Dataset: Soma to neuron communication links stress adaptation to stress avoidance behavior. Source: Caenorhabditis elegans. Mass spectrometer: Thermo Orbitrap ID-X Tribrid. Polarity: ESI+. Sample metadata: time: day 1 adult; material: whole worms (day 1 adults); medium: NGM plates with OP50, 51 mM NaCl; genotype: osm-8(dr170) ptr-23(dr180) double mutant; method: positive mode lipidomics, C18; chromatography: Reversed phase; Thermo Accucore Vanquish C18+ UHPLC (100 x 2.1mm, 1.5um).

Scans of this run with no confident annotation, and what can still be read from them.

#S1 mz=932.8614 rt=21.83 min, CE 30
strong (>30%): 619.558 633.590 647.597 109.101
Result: Best ion formula, uncertain: C59H114NO6+.

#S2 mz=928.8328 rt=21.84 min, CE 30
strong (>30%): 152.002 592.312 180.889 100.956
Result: Best ion formula, uncertain: C59H110NO6+. Much of the strong signal is not assigned to this ion.

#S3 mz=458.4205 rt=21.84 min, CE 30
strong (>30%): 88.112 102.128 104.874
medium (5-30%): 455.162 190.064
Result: Best ion formula, uncertain: C27H56NO4+. The spectrum may be mixed.
Assigned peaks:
  102.128: C6H16N+
  88.112: C5H14N+
